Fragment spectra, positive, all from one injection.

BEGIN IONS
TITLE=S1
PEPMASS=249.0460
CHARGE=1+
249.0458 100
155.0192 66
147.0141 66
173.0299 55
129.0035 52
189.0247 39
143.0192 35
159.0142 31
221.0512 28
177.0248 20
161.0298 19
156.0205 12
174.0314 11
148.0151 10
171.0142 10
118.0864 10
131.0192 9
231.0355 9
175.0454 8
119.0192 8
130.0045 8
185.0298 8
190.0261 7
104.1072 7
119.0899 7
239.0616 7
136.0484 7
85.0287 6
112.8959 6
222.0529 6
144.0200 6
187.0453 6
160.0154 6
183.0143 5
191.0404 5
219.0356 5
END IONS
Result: Mass differences fit H2O to 231.0355, CO to 221.0512, C2H4O2 to 189.0247, C2H2O3 to 175.0454. Tentative formulas, best first: C6H9N4O7+ (score 0.15, explains 86%). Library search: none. Eluted at 16 s.

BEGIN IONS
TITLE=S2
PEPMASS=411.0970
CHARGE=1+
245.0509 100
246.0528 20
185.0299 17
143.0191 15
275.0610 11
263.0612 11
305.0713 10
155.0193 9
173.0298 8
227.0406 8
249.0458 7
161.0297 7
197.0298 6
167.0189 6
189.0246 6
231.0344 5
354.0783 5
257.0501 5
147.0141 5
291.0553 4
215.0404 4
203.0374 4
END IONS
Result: Tentative formulas, best first: C16H19N4O7S+ (score 0.25, explains 100%). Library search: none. Eluted at 16 s.

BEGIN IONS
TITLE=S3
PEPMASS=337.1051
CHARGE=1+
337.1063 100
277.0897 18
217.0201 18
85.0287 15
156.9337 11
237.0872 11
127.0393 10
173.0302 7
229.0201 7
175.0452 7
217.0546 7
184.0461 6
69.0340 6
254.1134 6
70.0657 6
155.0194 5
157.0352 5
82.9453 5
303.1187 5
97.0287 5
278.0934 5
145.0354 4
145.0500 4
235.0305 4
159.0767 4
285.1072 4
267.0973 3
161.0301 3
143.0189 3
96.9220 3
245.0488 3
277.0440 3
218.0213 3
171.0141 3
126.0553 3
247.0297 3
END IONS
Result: Mass differences fit H2S to 303.1187. By mass alone: 85.0287 C4H5O2+, 70.0657 C4H8N+. Commonly read as 70.0657 (proline immonium), though other structures fit. No formula scored well. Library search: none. Eluted at 17 s.

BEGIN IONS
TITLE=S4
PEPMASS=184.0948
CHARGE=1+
125.0211 100 C4H6NaO3+ loss of C3H9N
184.0947 25 C7H15NNaO3+ (precursor)
104.0395 12
69.0339 5 C4H5O+
126.0244 5
73.0288 5 C3H5O2+
85.0285 5 C4H5O2+ acylcarnitine marker
END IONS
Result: [M+Na]+ of C7H15NO3, probably Carnitine, C[N+](C)(C)CC(O)CC(=O)O. Eluted at 17 s.
Chance of each structure: Carnitine, C[N+](C)(C)CC(O)CC(=O)O as [M+Na]+ 0.77 | C[N+](C)(C)C(CO)CC(=O)[O-] as [M+Na]+ (in silico) 0.03 | not listed 0.20

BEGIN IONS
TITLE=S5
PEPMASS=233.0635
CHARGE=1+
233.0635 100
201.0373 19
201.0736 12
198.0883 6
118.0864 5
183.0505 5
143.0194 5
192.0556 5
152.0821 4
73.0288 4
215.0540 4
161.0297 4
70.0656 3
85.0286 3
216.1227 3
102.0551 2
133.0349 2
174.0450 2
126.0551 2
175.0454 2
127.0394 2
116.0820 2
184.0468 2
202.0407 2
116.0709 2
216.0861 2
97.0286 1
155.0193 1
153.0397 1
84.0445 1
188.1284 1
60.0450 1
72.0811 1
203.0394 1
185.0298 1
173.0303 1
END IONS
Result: Mass differences fit H2O to 215.0540, CH4O to 201.0373. By mass alone: 102.0551 C4H8NO2+, 84.0445 C4H6NO+, 73.0288 C3H5O2+, 70.0656 C4H8N+, 60.0450 C2H6NO+. Commonly read as 70.0656 (proline immonium), though other structures fit. No formula scored well. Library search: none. Eluted at 17 s.

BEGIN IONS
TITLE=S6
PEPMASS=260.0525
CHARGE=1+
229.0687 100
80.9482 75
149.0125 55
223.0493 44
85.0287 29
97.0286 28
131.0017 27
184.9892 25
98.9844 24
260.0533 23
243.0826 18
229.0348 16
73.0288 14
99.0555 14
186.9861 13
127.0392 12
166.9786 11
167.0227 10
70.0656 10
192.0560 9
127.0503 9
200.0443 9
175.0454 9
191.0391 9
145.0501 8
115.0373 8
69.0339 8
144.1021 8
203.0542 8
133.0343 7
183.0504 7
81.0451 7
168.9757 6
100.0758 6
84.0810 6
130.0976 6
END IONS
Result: Likely formula C6H14NO8P ([M+H]+, ion C6H15NO8P+). Some main peaks are unassigned, so the spectrum may be mixed. Eluted at 18 s.

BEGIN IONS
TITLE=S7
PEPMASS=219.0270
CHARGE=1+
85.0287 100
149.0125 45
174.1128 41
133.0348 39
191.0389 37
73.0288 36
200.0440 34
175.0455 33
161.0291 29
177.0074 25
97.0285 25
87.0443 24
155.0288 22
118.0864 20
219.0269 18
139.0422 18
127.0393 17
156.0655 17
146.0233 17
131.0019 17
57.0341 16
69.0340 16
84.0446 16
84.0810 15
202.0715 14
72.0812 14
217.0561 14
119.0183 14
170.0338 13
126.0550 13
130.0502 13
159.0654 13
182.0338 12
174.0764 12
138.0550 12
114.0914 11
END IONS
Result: By mass alone: 130.0502 C5H8NO3+, 85.0287 C4H5O2+, 84.0446 C4H6NO+, 73.0288 C3H5O2+, 57.0341 C3H5O+. Commonly read as 84.0446 (glutamate or glutamine fragment), though other structures fit. No formula scored well. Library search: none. Eluted at 18 s.

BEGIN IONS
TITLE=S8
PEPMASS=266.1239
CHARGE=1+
248.1132 100 C10H18NO6+ loss of H2O
122.0715 58
230.1029 26 C10H16NO5+ loss of 2 H2O
149.0124 25
266.1237 22 C10H20NO7+ (precursor)
206.9956 19
73.0288 17 C3H5O2+
118.0865 17 C5H12NO2+
164.9848 17
120.0658 15 C4H10NO3+
87.0443 14 C4H7O2+
116.0709 14 C5H10NO2+
98.0603 13 C5H8NO+
89.0600 13 C4H9O2+
200.0440 13
144.0482 12
182.0816 12 C9H12NO3+ loss of CH8O4
85.0287 12 C4H5O2+
249.1209 11
191.0397 10
249.0939 10
131.0019 9
247.0130 9
86.0603 9 C4H8NO+
110.0715 9
97.0287 8 C5H5O2+
126.0553 8 C6H8NO2+
127.0391 8 C6H7O3+
235.9987 8
170.9966 7
221.1035 7 C9H17O6+ loss of CH3NO
212.0920 7 C10H14NO4+ loss of 3 H2O
156.0772 7
191.0233 7
189.0075 6
133.0861 6 C6H13O3+
END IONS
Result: Best ion formula, uncertain: C10H20NO7+. Eluted at 20 s.
Chance of each structure for C10H19NO7 [M+H]+: 1-[(3-carboxypropyl)amino]-1-deoxy-fructofuranose, O=C(O)CCCNCC1(O)OC(CO)C(O)C1O 0.10 | O=C(O)CCCNC1C(O)OC(CO)C(O)C1O 0.08 | not listed 0.82

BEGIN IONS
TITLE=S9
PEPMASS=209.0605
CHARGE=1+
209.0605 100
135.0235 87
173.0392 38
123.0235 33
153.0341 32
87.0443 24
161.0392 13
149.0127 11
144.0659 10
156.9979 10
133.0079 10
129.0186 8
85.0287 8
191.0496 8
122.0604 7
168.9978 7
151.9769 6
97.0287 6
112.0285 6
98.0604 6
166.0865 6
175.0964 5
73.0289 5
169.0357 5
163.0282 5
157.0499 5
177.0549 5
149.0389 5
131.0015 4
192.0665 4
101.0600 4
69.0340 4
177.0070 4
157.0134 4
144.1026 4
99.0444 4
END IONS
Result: Reads as calcium adduct ion (CaC8H13N2O2+). Eluted at 21 s.

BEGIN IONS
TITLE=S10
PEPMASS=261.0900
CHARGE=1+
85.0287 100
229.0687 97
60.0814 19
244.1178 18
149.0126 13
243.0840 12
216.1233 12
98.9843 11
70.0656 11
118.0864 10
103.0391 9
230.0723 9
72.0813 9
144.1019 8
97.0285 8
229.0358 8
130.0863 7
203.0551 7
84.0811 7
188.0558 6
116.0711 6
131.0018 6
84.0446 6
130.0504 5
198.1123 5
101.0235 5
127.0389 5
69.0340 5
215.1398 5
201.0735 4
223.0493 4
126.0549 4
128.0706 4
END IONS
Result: By mass alone: 130.0504 C5H8NO3+, 118.0864 C5H12NO2+, 116.0711 C5H10NO2+, 103.0391 C4H7O3+, 101.0235 C4H5O3+, 85.0287 C4H5O2+, 84.0811 C5H10N+, 84.0446 C4H6NO+, 72.0813 C4H10N+, 70.0656 C4H8N+, 60.0814 C3H10N+. Commonly read as 85.0287 (the acylcarnitine marker), though other structures fit. No formula scored well. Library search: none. Eluted at 21 s.

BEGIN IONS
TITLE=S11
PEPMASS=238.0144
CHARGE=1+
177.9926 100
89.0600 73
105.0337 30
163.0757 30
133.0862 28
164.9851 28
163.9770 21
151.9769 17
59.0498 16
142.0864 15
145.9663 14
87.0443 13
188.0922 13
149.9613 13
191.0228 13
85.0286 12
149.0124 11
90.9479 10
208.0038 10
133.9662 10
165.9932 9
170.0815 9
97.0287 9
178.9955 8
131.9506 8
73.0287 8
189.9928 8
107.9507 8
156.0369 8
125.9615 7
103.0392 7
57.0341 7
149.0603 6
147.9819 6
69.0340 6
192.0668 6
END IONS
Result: Reads as iron adduct ion (FeC6H14O6+). Eluted at 22 s.

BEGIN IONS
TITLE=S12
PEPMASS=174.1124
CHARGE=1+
128.1072 100 C7H14NO+ loss of CH2O2
87.0443 53 C4H7O2+ loss of C4H9NO
116.0708 21 C5H10NO2+ loss of C3H6O
72.0812 17 C4H10N+
128.9510 17
96.0810 16 C6H10N+ loss of C2H6O3
97.0650 15 C6H9O+ loss of C2H7NO2
71.0608 14
104.0708 13 C4H10NO2+ loss of C4H6O
85.0287 13 C4H5O2+ loss of C4H11NO
70.0656 12 C4H8N+
146.9617 12
86.0603 11 C4H8NO+ loss of C4H8O2
71.0496 11 C4H7O+
73.0526 10
115.0756 10 C6H11O2+ loss of C2H5NO
146.1178 9 C7H16NO2+ loss of CO
86.0967 8 C5H12N+ loss of C3H4O3
57.0453 8
129.1107 8
115.0391 8 C5H7O3+ loss of C3H9N
98.0602 8 C5H8NO+ loss of C3H8O2
69.0340 8 C4H5O+
114.0916 7 C6H12NO+ loss of C2H4O2
105.9350 7
97.0287 7 C5H5O2+ loss of C3H11NO
123.9456 7
113.9640 6
61.0402 6
94.0654 6 C6H8N+ loss of C2H8O3
156.0656 6
59.0497 5 C3H7O+
127.0395 5
149.0125 5
84.0153 5
112.0284 5
END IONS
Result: Likely formula C8H15NO3 ([M+H]+, ion C8H16NO3+). Eluted at 22 s.

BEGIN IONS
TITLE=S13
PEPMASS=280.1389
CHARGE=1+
118.0865 100 C5H12NO2+
262.1290 69 C11H20NO6+ loss of H2O
164.9849 45
216.1237 32 C10H18NO4+ loss of CH2O2 + H2O
179.0004 29
244.1180 28 C11H18NO5+ loss of 2 H2O
162.1244 25
149.0126 24
191.0232 19
149.0241 18 C8H5O3+
85.0288 17 C4H5O2+
135.0234 17
70.0655 17 C4H8N+
112.0873 16
72.0813 15 C4H10N+
87.0442 15 C4H7O2+
153.0339 15
205.9878 14
130.0868 12 C6H12NO2+
97.0286 11 C5H5O2+
263.1305 11
127.0395 11 C6H7O3+
206.9954 10
69.0340 10 C4H5O+
234.1344 10 C10H20NO5+ loss of CH2O2
103.0391 10 C4H7O3+
144.1135 8
253.0499 8
116.9636 8
131.0017 8
117.0550 7 C5H9O3+
175.9768 7
99.0441 7 C5H7O2+
84.0448 7 C4H6NO+
130.0980 7
205.0026 6
END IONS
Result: Best ion formula, uncertain: C11H22NO7+. Eluted at 22 s.
Chance of each structure for C11H21NO7 [M+H]+: N-(1-deoxy-fructopyranos-1-yl)-valine betaine, CC(C)C(NCC1(O)OCC(O)C(O)C1O)C(=O)O 0.14 | N-(1-Deoxy-1-fructosyl)valine, CC(C)C(NCC1(O)OC(CO)C(O)C1O)C(=O)O 0.14 | Fructosyl valine, CC(C)C(NC1(CO)OC(CO)C(O)C1O)C(=O)O 0.08 | not listed 0.64

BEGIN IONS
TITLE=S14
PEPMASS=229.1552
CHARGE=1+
229.1552 100 C11H21N2O3+ (precursor)
142.0866 14 C7H12NO2+ loss of C4H9NO
70.0656 10 C4H8N+ pyrrolinium (proline/pyrrolidine immonium)
209.0605 3
60.0814 3 C3H10N+ protonated trimethylamine
184.1086 3
194.0814 2
100.0760 2 C5H10NO+
58.0657 2 C3H8N+
112.0871 2
86.0603 2 C4H8NO+
124.0759 2 C7H10NO+
170.0814 2 C8H12NO3+ loss of C3H9N
98.0602 2 C5H8NO+
199.0083 1
154.9820 1
143.0902 1
212.0913 1
114.0552 1 C5H8NO2+
168.0749 1
112.0761 1 C6H10NO+
182.0810 1
212.1271 1 C11H18NO3+ loss of NH3
97.0288 1 C5H5O2+
210.1254 1
123.1170 1 C9H15+
116.0707 1 C5H10NO2+
114.0665 1
87.0443 1 C4H7O2+
97.0649 1 C6H9O+
135.0235 1
185.1647 1 C10H21N2O+ loss of CO2
211.0094 1
160.0970 1 C7H14NO3+ loss of C4H7N
END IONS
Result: [M]+ of C11H21N2O3, probably Tmap, CC(C(=O)N1CCCC1C(=O)[O-])[N+](C)(C)C. Eluted at 22 s.
Chance of each structure for C11H20N2O3 [M]+: Tmap, CC(C(=O)N1CCCC1C(=O)[O-])[N+](C)(C)C 0.76 | not listed 0.24

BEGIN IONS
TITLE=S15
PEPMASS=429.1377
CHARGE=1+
429.1377 100 C17H26NaO11+ (precursor)
267.0842 19 C11H16NaO6+
205.0476 12 C9H10NaO4+
185.0422 4 C6H10NaO5+
249.0284 3
132.1026 3
268.0876 3
217.0028 3
266.0771 2 C11H15NaO6+•
337.0453 2
174.9917 2
182.0816 2
149.0119 1
86.0967 1
136.0623 1
END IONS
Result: Likely formula C17H26O11 ([M+Na]+, ion C17H26NaO11+). Eluted at 23 s.
Chance of each structure for C17H26O11 [M+Na]+: COc1cc(C(O)C(O)CO)cc(OC)c1OC1OC(CO)C(O)C(O)C1O 0.49 | not listed 0.51

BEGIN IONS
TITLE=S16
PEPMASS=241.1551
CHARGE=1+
241.1550 100 C12H21N2O3+ (precursor)
115.0368 7
196.0966 5 C10H14NO3+ loss of C2H7N
150.0542 5
89.0600 5
195.1230 5
70.0655 4 C4H8N+
73.0289 4 C3H5O2+
178.0862 3 C10H12NO2+ loss of C2H9NO
112.0871 3
87.0442 3 C4H7O2+
58.0657 2 C3H8N+
133.0861 2
165.0550 2
224.0920 2
85.0288 2 C4H5O2+
84.0809 2 C5H10N+
84.0445 2 C4H6NO+
97.0285 2 C5H5O2+
129.1133 2
112.0393 2 C5H6NO2+
148.0758 1 C9H10NO+ loss of C3H11NO2
126.0551 1 C6H8NO2+
128.1070 1 C7H14NO+
57.0341 1 C3H5O+
86.0603 1 C4H8NO+
123.0442 1 C7H7O2+
152.0707 1 C8H10NO2+ loss of C4H11NO
196.0604 1
90.0634 1
222.0758 1
194.0819 1
182.0811 1 C9H12NO3+ loss of C3H9N
127.0389 1 C6H7O3+
114.0665 1
75.0443 1 C3H7O2+
END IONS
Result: Best ion formula, uncertain: C12H21N2O3+. Eluted at 23 s.

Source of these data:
Organism or sample type: Homo sapiens
Instrument: Q Exactive
Time: day 2
Extract: ethanol-water (9:1)
Method: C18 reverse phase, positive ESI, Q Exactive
Material: feces
MassIVE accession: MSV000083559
